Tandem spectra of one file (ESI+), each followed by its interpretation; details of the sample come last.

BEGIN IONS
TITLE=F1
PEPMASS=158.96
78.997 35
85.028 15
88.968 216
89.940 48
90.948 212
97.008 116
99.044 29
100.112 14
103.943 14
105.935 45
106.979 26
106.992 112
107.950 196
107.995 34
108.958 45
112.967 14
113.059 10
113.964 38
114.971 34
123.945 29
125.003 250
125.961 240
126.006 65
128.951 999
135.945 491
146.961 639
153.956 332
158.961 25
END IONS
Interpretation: Likely inorganic or metal-containing ion. It comes off at 1.4 min.

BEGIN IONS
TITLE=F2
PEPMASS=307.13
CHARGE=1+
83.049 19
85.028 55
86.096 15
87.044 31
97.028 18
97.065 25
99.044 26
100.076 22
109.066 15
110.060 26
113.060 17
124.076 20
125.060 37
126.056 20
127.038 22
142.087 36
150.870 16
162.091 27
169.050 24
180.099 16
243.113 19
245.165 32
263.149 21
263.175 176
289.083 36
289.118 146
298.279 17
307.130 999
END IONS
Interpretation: Low-mass fragments fit 169.050 C8H9O4+, 142.087 C7H12NO2+, 125.060 C7H9O2+, 124.076 C7H10NO+, 113.060 C6H9O2+, 110.060 C6H8NO+, 100.076 C5H10NO+, 99.044 C5H7O2+, 97.065 C6H9O+, 97.028 C5H5O2+, 87.044 C4H7O2+, 86.096 C5H12N+, 85.028 C4H5O2+, 83.049 C5H7O+. Formula: undetermined. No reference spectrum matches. It comes off at 1.4 min.

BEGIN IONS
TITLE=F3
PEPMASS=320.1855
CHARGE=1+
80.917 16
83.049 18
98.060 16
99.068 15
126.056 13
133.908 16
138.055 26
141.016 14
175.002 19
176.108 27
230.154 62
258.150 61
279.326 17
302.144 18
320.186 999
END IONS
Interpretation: Low-mass fragments fit 138.055 C7H8NO2+, 98.060 C5H8NO+, 83.049 C5H7O+. Formula: undetermined. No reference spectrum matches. It comes off at 1.4 min.

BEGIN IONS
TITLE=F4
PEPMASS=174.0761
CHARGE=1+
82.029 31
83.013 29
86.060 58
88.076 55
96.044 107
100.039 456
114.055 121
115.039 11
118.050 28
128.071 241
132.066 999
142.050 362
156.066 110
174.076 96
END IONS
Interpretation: Low-mass fragments fit 156.066 C7H10NO3+, 142.050 C6H8NO3+, 132.066 C5H10NO3+, 128.071 C6H10NO2+, 114.055 C5H8NO2+, 100.039 C4H6NO2+, 96.044 C5H6NO+, 88.076 C4H10NO+, 86.060 C4H8NO+. Formula: undetermined. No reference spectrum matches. It comes off at 1.5 min.

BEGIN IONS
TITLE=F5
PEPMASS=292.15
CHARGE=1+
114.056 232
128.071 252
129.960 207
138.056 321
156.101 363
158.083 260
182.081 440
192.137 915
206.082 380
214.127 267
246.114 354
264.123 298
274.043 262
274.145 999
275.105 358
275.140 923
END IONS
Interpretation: Low-mass fragments fit 128.071 C6H10NO2+. Formula: undetermined. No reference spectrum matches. It comes off at 1.5 min.

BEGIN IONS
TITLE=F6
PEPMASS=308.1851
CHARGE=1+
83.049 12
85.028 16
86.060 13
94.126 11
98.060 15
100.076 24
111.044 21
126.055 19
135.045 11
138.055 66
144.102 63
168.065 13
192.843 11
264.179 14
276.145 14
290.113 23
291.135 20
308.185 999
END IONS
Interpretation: Low-mass fragments fit 168.065 C8H10NO3+, 144.102 C7H14NO2+, 138.055 C7H8NO2+, 126.055 C6H8NO2+, 111.044 C6H7O2+, 100.076 C5H10NO+, 98.060 C5H8NO+, 86.060 C4H8NO+, 85.028 C4H5O2+, 83.049 C5H7O+. Formula: undetermined. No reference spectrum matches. It comes off at 1.5 min.

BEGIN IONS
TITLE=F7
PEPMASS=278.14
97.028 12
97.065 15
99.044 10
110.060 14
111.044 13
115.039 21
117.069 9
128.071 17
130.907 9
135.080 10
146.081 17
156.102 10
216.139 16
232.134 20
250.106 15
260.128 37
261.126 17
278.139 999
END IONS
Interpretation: Low-mass fragments fit 156.102 C8H14NO2+, 146.081 C6H12NO3+, 135.080 C9H11O+, 128.071 C6H10NO2+, 117.069 C9H9+, 115.039 C5H7O3+, 111.044 C6H7O2+, 99.044 C5H7O2+, 97.065 C6H9O+, 97.028 C5H5O2+. Formula: undetermined. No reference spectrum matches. It comes off at 1.5 min.

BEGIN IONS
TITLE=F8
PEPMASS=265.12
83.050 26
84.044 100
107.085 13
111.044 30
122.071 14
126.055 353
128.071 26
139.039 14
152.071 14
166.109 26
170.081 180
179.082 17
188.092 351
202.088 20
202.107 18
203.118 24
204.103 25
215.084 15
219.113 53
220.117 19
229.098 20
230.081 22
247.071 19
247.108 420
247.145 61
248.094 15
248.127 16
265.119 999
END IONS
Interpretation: Low-mass fragments fit 128.071 C6H10NO2+, 126.055 C6H8NO2+, 111.044 C6H7O2+, 84.044 C4H6NO+, 83.050 C5H7O+. Formula: undetermined. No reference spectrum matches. It comes off at 1.5 min.

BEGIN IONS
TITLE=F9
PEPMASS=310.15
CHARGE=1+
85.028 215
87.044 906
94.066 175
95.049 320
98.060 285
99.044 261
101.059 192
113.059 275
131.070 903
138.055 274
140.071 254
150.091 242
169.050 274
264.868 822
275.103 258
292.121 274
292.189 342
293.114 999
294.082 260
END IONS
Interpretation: Low-mass fragments fit 131.070 C6H11O3+, 113.059 C6H9O2+, 98.060 C5H8NO+, 95.049 C6H7O+, 87.044 C4H7O2+, 85.028 C4H5O2+. Formula: undetermined. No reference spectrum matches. It comes off at 1.5 min.

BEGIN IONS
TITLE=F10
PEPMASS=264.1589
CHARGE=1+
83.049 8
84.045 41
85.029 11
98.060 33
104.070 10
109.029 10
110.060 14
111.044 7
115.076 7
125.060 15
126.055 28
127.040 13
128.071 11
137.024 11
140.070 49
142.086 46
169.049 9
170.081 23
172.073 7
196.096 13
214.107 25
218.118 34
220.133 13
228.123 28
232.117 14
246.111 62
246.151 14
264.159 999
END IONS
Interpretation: Low-mass fragments fit 170.081 C8H12NO3+, 142.086 C7H12NO2+, 140.070 C7H10NO2+, 128.071 C6H10NO2+, 127.040 C6H7O3+, 126.055 C6H8NO2+, 125.060 C7H9O2+, 115.076 C6H11O2+, 110.060 C6H8NO+, 109.029 C6H5O2+, 104.070 C4H10NO2+, 98.060 C5H8NO+, 85.029 C4H5O2+, 84.045 C4H6NO+, 83.049 C5H7O+. Formula: undetermined. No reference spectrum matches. It comes off at 1.6 min.

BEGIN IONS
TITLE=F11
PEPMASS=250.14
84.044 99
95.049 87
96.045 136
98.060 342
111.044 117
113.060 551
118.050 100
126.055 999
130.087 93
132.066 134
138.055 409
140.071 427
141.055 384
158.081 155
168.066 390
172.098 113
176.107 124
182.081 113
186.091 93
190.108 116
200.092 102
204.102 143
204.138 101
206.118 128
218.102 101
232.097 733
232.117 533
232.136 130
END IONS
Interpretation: Low-mass fragments fit 158.081 C7H12NO3+, 141.055 C7H9O3+, 140.071 C7H10NO2+, 132.066 C5H10NO3+, 130.087 C6H12NO2+, 126.055 C6H8NO2+, 118.050 C4H8NO3+, 113.060 C6H9O2+, 111.044 C6H7O2+, 98.060 C5H8NO+, 96.045 C5H6NO+, 95.049 C6H7O+, 84.044 C4H6NO+. Formula: undetermined. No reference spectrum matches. It comes off at 1.6 min.

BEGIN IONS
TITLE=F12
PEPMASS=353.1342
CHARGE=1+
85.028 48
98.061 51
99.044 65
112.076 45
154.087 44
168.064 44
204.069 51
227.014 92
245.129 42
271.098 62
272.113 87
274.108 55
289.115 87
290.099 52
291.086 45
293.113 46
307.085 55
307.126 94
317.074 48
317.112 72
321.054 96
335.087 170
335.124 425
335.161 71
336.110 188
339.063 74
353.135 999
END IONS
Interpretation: Low-mass fragments fit 154.087 C8H12NO2+, 112.076 C6H10NO+, 99.044 C5H7O2+, 98.061 C5H8NO+, 85.028 C4H5O2+. Formula: undetermined. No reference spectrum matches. It comes off at 1.6 min.

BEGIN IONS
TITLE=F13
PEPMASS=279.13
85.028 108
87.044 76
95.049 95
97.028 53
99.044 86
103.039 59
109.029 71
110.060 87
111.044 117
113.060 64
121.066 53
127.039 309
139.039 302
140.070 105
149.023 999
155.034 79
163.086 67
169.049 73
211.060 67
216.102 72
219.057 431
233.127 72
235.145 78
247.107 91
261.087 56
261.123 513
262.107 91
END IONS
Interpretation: Low-mass fragments fit 155.034 C7H7O4+, 139.039 C7H7O3+, 127.039 C6H7O3+, 113.060 C6H9O2+, 111.044 C6H7O2+, 110.060 C6H8NO+, 109.029 C6H5O2+, 103.039 C4H7O3+, 99.044 C5H7O2+, 97.028 C5H5O2+, 87.044 C4H7O2+, 85.028 C4H5O2+. Formula: undetermined. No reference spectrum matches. It comes off at 1.6 min.

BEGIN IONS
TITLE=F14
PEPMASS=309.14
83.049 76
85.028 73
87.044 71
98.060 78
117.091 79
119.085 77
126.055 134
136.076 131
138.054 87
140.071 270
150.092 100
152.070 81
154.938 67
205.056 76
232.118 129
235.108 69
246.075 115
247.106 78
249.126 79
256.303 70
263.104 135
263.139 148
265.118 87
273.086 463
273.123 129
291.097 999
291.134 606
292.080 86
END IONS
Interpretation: Low-mass fragments fit 150.092 C9H12NO+, 136.076 C8H10NO+, 98.060 C5H8NO+, 87.044 C4H7O2+, 85.028 C4H5O2+, 83.049 C5H7O+. Formula: undetermined. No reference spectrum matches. It comes off at 1.6 min.

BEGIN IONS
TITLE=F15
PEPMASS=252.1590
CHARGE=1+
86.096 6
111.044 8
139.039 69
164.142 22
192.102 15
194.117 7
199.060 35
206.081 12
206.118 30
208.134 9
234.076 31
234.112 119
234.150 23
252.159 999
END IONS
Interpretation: Low-mass fragments fit 139.039 C7H7O3+, 111.044 C6H7O2+, 86.096 C5H12N+. Formula: undetermined. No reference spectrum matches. It comes off at 1.7 min.

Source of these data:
Source given for the study: environmental samples
Instrument: Q Exactive
Preparation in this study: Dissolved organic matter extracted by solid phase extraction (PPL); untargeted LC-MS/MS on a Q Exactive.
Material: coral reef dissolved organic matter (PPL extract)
Setting: coral reef incubation experiment
Extract: solid phase extraction PPL
Dataset: Coral reef DOM - REACTOME Hawaii 2017
